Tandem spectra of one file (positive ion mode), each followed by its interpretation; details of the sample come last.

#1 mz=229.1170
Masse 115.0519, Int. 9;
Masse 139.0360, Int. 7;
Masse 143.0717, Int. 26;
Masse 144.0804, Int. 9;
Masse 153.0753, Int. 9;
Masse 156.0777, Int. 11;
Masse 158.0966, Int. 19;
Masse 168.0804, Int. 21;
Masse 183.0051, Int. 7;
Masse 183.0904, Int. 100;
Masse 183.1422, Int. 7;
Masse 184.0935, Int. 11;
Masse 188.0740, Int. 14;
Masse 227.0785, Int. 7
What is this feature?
Unassigned. Retention time: 2.9 min.

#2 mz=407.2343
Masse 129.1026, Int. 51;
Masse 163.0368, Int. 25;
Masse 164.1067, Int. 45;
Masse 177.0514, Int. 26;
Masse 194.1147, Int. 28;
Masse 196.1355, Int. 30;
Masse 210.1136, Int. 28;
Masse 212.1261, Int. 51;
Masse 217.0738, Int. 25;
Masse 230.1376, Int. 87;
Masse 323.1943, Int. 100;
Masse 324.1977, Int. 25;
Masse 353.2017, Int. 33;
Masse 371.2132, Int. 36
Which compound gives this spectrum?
Losses from the precursor: 2 H2O to 371.2132, 3 H2O to 353.2017. Low-mass fragments fit 129.1026 C6H13N2O+. Retention time: 2.6 min.

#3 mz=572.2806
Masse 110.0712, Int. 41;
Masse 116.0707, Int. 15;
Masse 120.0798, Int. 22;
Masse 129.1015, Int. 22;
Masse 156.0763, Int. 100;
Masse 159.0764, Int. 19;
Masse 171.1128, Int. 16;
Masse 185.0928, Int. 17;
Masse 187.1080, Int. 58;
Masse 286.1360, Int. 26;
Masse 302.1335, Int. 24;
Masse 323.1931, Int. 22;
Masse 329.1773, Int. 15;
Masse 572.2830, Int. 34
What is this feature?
Low-mass fragments fit 116.0707 C5H10NO2+. Retention time: 2.8 min.

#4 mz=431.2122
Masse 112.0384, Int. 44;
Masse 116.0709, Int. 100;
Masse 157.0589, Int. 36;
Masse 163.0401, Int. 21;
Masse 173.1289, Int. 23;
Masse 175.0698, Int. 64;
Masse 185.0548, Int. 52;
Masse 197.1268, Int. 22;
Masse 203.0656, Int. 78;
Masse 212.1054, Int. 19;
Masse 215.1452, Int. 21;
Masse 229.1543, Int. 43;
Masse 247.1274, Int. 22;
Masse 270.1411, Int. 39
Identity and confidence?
Low-mass fragments fit 116.0709 C5H10NO2+, 112.0384 C5H6NO2+. Retention time: 2.5 min.

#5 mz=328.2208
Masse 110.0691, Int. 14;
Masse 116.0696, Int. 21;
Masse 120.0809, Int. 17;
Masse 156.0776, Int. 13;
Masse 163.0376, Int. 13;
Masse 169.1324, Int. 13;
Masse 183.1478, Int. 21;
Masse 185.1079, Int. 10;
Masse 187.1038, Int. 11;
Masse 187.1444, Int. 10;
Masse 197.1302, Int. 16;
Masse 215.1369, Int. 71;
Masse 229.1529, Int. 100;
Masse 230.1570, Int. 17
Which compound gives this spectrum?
Best ion formula, uncertain: C16H30N3O4+. A better scan would help confirm this. Confidence 0.61. Retention time: 2.7 min.
Peak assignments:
  m/z 229.1529 C11H21N2O3+
  m/z 215.1369 C10H19N2O3+
  m/z 187.1444 C9H19N2O2+
  m/z 183.1478 C10H19N2O+
  m/z 169.1324 C9H17N2O+
  m/z 163.0376 C9H7O3+
  m/z 120.0809 C8H10N+
  m/z 116.0696 C5H10NO2+
Chance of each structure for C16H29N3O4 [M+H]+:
  6% Val-Leu-Pro, CC(C)CC(NC(=O)C(N)C(C)C)C(=O)N1CCCC1C(=O)O
  6% Val-Ile-Pro, CCC(C)C(NC(=O)C(N)C(C)C)C(=O)N1CCCC1C(=O)O
  3% Ile-Val-Pro, CCC(C)C(N)C(=O)NC(C(=O)N1CCCC1C(=O)O)C(C)C
  85% something else

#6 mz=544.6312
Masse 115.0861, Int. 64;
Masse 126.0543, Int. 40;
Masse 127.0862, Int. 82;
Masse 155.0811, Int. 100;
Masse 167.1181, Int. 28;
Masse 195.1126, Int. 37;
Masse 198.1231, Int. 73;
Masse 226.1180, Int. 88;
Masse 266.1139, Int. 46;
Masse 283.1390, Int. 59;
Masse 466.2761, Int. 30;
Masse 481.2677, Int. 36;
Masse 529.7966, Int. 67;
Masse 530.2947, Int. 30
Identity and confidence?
Low-mass fragments fit 167.1181 C9H15N2O+, 115.0861 C5H11N2O+. Retention time: 2.9 min.

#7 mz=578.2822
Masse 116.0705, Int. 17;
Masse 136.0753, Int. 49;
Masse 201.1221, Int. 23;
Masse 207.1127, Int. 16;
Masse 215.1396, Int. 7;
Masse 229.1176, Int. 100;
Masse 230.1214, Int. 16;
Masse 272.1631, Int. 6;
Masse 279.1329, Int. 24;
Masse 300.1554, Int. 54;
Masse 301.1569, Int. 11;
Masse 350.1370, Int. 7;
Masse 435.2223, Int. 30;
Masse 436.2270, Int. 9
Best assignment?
Tentatively CC(C)CC(NC(=O)C(CC(=O)O)NC(=O)C(N)Cc1ccc(O)cc1)C(=O)NC(C)C(=O)N1CCCC1C(=O)O or a related isomer (C27H39N5O9, [M+H]+). Confidence 0.51. Retention time: 3.2 min.
Peak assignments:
  m/z 435.2223 C21H31N4O6+
  m/z 300.1554 C13H22N3O5+
  m/z 279.1329 C14H19N2O4+
  m/z 272.1631 C17H22NO2+
  m/z 229.1176 C10H17N2O4+
  m/z 215.1396 C10H19N2O3+
  m/z 207.1127 C11H15N2O2+
  m/z 201.1221 C9H17N2O3+
  m/z 136.0753 C8H10NO+
  m/z 116.0705 C5H10NO2+

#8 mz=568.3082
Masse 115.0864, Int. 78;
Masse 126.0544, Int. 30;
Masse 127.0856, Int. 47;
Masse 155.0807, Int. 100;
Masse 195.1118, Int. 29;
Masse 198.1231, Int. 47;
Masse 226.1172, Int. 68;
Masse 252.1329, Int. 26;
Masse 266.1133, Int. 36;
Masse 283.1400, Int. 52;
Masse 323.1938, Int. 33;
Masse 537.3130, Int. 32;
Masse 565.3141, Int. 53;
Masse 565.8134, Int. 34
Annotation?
Low-mass fragments fit 115.0864 C5H11N2O+. Tentative formulas, best first: C24H46N3O12+ 0.17. Retention time: 2.9 min.

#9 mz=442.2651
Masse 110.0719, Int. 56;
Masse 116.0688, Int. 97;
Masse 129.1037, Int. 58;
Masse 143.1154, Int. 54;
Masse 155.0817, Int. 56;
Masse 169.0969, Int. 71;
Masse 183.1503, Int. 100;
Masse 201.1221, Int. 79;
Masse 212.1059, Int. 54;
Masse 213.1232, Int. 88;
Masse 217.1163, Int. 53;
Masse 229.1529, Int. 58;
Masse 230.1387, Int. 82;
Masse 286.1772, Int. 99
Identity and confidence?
Best ion formula, uncertain: C20H36N5O6+. A better scan would help confirm this. Confidence 0.85. Retention time: 3.1 min.
Peak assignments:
  m/z 229.1529 C11H21N2O3+
  m/z 213.1232 C10H17N2O3+
  m/z 212.1059 C14H14NO+
  m/z 201.1221 C9H17N2O3+
  m/z 169.0969 C8H13N2O2+
  m/z 155.0817 C7H11N2O2+

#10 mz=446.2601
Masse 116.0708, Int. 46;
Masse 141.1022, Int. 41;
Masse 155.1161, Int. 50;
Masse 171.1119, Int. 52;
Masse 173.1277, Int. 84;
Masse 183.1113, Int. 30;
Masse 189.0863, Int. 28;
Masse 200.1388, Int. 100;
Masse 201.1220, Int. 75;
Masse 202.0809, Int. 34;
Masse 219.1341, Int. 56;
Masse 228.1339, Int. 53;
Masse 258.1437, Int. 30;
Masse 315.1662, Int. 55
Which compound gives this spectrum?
Low-mass fragments fit 116.0708 C5H10NO2+. Retention time: 2.8 min.

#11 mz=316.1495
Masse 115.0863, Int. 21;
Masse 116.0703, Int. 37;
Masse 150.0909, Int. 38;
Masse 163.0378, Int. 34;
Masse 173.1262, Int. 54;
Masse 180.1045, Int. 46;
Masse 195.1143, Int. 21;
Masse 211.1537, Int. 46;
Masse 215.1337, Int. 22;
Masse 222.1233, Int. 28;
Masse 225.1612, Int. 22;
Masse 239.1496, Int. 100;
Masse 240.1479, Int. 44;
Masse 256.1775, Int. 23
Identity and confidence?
Low-mass fragments fit 116.0703 C5H10NO2+, 115.0863 C5H11N2O+. Retention time: 2.5 min.

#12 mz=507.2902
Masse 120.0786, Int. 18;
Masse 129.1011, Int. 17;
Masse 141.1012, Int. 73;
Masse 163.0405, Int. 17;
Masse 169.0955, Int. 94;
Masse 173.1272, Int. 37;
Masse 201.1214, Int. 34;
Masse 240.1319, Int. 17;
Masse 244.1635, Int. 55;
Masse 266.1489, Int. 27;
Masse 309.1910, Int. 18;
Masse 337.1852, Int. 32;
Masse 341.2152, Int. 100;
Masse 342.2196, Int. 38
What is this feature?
Unassigned. Retention time: 2.7 min.

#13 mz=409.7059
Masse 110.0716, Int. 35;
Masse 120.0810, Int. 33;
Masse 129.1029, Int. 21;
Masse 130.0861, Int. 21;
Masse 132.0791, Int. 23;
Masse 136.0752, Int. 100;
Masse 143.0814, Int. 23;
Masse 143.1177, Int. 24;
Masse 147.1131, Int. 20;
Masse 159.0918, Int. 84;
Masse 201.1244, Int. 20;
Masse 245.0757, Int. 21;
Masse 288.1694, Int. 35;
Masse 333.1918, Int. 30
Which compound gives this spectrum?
Low-mass fragments fit 129.1029 C6H13N2O+, 120.0810 C8H10N+. Commonly read as 120.0810 (phenylalanine immonium), though other structures fit. Retention time: 2.8 min.

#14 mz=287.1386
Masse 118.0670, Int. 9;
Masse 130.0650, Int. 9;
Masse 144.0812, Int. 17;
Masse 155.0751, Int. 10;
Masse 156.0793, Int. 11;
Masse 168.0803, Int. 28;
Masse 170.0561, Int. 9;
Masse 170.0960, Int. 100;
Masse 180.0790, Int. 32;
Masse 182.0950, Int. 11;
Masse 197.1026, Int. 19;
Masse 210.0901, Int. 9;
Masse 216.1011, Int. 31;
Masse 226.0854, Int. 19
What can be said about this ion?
C16H19N2O3+; most likely C16H18N2O3 as [M+H]+. No structure assigned. A better scan would help confirm this. Confidence 0.81. Retention time: 2.9 min.
Peak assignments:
  m/z 226.0854 C14H12NO2+
  m/z 216.1011 C13H14NO2+
  m/z 210.0901 C14H12NO+
  m/z 197.1026 C10H15NO3+•
  m/z 182.0950 C13H12N+
  m/z 180.0790 C13H10N+
  m/z 170.0960 C12H12N+
  m/z 168.0803 C12H10N+
  m/z 156.0793 C11H10N+
  m/z 144.0812 C10H10N+
  m/z 130.0650 C9H8N+

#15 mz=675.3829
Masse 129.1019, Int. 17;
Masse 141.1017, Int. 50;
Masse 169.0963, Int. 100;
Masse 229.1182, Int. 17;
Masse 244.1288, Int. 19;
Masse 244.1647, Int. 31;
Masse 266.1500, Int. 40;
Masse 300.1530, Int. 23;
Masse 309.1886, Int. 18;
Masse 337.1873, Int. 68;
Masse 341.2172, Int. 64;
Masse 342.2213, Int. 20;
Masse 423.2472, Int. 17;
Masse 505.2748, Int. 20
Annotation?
No confident match or formula. Retention time: 3.1 min.

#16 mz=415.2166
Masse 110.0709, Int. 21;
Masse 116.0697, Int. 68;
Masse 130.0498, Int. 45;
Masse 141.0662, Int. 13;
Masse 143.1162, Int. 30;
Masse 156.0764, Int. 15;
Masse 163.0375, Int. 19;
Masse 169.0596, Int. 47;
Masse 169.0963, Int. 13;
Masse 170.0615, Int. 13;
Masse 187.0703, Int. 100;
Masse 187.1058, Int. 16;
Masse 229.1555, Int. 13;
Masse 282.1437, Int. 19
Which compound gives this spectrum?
Low-mass fragments fit 130.0498 C5H8NO3+, 116.0697 C5H10NO2+. Retention time: 2.7 min.

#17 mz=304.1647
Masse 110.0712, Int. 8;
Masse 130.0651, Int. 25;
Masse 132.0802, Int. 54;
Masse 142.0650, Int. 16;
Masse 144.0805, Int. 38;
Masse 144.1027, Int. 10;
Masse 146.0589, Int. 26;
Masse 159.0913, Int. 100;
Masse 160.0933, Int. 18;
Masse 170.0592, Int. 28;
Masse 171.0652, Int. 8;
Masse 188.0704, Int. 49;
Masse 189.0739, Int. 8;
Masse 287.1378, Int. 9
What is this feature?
Tentatively Val-trp, CC(C)C(N)C(=O)NC(Cc1c[nH]c2ccccc12)C(=O)O or a related isomer (C16H21N3O3, [M+H]+). Confidence 0.58. Retention time: 2.8 min.
Peak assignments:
  m/z 287.1378 C16H19N2O3+
  m/z 188.0704 C11H10NO2+
  m/z 170.0592 C11H8NO+
  m/z 159.0913 C10H11N2+
  m/z 146.0589 C9H8NO+
  m/z 144.0805 C10H10N+
  m/z 142.0650 C10H8N+
  m/z 132.0802 C9H10N+
  m/z 130.0651 C9H8N+
  m/z 110.0712 C5H8N3+
Chance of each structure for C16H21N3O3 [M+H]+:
  58% Val-trp, CC(C)C(N)C(=O)NC(Cc1c[nH]c2ccccc12)C(=O)O
  7% 2-(2-aminopentanoylamino)-3-(1H-indol-3-yl)propanoic acid, CCCC(N)C(=O)NC(Cc1c[nH]c2ccccc12)C(=O)O
  4% tryptophylvaline, CC(C)C(NC(=O)C(N)Cc1c[nH]c2ccccc12)C(=O)O
  31% something else

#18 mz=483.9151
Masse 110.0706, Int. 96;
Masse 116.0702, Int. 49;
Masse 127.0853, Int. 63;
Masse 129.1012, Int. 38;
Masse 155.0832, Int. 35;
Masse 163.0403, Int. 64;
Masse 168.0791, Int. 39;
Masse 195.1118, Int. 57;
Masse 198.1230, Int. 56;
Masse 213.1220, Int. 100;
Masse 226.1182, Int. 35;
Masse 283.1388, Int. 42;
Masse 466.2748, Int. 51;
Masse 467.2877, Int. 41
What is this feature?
Low-mass fragments fit 116.0702 C5H10NO2+. Retention time: 2.5 min.

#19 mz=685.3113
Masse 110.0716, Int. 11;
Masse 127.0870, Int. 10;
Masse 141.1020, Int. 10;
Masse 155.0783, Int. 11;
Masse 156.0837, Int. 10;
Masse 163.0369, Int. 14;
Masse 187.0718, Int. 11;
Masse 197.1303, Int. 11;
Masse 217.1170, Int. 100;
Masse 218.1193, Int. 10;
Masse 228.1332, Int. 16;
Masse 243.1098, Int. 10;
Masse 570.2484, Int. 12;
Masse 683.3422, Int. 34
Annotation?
Low-mass fragments fit 127.0870 C6H11N2O+. Retention time: 2.6 min.

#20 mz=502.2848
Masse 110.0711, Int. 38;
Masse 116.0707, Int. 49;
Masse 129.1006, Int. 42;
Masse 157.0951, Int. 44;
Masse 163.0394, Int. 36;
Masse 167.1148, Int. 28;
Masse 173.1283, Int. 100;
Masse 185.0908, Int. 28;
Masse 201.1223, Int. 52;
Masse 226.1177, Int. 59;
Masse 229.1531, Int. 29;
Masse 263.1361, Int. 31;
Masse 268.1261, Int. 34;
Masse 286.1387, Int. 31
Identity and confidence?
Low-mass fragments fit 116.0707 C5H10NO2+. Retention time: 2.6 min.

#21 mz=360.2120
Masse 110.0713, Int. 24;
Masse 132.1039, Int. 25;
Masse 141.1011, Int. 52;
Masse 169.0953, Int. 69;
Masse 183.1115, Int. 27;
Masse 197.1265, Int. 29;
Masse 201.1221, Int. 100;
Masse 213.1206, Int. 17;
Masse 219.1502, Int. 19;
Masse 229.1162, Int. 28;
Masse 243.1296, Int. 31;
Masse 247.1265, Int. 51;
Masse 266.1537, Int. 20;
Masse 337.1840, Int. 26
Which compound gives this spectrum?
Best ion formula, uncertain: C16H30N3O6+. Confidence 0.60. Retention time: 2.9 min.
Peak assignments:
  m/z 247.1265 C10H19N2O5+
  m/z 229.1162 C10H17N2O4+
  m/z 201.1221 C9H17N2O3+
  m/z 197.1265 C10H17N2O2+
  m/z 183.1115 C9H15N2O2+
  m/z 169.0953 C8H13N2O2+
  m/z 141.1011 C7H13N2O+
  m/z 110.0713 C5H8N3+
Chance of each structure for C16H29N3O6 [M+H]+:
  7% Asp-Ile-Leu, CCC(C)C(NC(=O)C(N)CC(=O)O)C(=O)NC(CC(C)C)C(=O)O
  6% Asp-Leu-Leu, CC(C)CC(NC(=O)C(CC(C)C)NC(=O)C(N)CC(=O)O)C(=O)O
  6% Asp-Ile-Ile, CCC(C)C(NC(=O)C(NC(=O)C(N)CC(=O)O)C(C)CC)C(=O)O
  4% Leu-Asp-Leu, CC(C)CC(N)C(=O)NC(CC(=O)O)C(=O)NC(CC(C)C)C(=O)O
  4% Leu-Asp-Ile, CCC(C)C(NC(=O)C(CC(=O)O)NC(=O)C(N)CC(C)C)C(=O)O
  73% something else

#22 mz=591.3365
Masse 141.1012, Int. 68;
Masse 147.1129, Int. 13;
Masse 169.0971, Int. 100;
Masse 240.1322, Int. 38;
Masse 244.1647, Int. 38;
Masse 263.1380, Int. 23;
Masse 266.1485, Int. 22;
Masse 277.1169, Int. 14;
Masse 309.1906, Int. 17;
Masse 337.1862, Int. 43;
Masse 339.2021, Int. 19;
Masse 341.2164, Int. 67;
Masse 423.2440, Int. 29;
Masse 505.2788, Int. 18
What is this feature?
Unknown. Retention time: 2.9 min.

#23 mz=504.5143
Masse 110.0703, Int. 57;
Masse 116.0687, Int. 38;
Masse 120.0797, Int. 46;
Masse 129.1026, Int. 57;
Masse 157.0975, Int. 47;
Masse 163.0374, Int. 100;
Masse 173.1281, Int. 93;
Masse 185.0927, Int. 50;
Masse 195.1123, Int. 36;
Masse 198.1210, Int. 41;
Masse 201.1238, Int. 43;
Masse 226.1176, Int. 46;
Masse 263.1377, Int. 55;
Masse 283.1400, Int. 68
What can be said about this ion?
Low-mass fragments fit 129.1026 C6H13N2O+. Retention time: 2.5 min.

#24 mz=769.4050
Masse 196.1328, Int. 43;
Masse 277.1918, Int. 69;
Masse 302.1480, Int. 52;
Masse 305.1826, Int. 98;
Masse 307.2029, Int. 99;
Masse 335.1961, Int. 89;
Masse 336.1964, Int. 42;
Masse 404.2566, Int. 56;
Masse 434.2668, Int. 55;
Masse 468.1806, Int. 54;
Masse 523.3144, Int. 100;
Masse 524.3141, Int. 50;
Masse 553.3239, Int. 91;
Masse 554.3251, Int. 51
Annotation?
No annotation. Retention time: 3.1 min.

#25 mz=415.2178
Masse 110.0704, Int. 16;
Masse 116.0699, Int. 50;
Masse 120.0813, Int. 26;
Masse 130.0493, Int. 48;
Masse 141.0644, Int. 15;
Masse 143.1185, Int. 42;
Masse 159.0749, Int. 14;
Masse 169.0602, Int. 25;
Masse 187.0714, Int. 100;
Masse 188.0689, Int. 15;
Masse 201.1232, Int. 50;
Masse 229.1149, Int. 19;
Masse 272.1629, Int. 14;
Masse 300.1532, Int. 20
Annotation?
Low-mass fragments fit 143.1185 C7H15N2O+, 130.0493 C5H8NO3+, 120.0813 C8H10N+, 116.0699 C5H10NO2+. Commonly read as 120.0813 (phenylalanine immonium), though other structures fit. Retention time: 2.8 min.

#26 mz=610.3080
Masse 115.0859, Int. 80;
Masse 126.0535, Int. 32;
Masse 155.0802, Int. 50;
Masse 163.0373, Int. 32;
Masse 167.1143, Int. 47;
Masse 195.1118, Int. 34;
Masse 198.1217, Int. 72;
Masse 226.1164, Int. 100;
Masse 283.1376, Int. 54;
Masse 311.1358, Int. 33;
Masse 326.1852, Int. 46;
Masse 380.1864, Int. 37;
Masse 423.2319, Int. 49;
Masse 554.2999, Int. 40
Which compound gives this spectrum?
Low-mass fragments fit 115.0859 C5H11N2O+. Retention time: 2.6 min.

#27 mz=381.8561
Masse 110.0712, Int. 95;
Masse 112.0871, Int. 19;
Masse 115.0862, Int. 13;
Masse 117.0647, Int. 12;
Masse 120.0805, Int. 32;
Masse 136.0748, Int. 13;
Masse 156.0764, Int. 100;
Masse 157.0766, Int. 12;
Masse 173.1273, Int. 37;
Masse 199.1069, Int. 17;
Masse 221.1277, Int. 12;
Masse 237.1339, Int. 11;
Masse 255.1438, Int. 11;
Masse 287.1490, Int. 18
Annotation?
Low-mass fragments fit 120.0805 C8H10N+, 117.0647 C4H9N2O2+, 115.0862 C5H11N2O+. Commonly read as 120.0805 (phenylalanine immonium), though other structures fit. Retention time: 2.8 min.

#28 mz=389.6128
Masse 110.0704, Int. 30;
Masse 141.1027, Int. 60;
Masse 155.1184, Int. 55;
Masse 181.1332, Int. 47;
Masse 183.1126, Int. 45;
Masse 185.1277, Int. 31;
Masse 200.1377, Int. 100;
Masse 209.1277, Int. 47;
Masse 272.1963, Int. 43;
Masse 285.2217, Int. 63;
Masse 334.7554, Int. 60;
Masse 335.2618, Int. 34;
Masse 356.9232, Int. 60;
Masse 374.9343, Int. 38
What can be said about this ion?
Low-mass fragments fit 155.1184 C8H15N2O+, 141.1027 C7H13N2O+. Retention time: 3.1 min.

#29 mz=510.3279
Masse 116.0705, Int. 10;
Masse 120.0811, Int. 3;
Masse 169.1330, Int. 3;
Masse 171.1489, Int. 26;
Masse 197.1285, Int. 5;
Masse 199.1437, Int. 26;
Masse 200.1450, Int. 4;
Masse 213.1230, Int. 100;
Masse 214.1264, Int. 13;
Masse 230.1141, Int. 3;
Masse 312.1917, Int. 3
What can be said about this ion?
[M+H]+ of C25H43N5O6; probably CC(C)C(N)C(=O)NC(C(=O)NC(C(=O)N1CCCC1C(=O)N1CCCC1C(=O)O)C(C)C)C(C)C or a near isomer. Class: Polypeptides. Confidence 0.77. Retention time: 3.0 min.
Peak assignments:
  m/z 213.1230 C10H17N2O3+
  m/z 199.1437 C10H19N2O2+
  m/z 197.1285 C10H17N2O2+
  m/z 171.1489 C9H19N2O+
  m/z 116.0705 C5H10NO2+
Chance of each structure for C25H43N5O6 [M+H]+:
  77% CC(C)C(N)C(=O)NC(C(=O)NC(C(=O)N1CCCC1C(=O)N1CCCC1C(=O)O)C(C)C)C(C)C
  23% something else

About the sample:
Listed for the study as a whole: Homo sapiens, Rattus norvegicus
Mass spectrometer: maXis
Preparation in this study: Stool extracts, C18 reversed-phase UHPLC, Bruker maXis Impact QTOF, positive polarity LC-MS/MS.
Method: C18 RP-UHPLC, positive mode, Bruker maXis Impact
Material: stool
Dataset: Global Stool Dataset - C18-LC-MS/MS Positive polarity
Tags: Stool
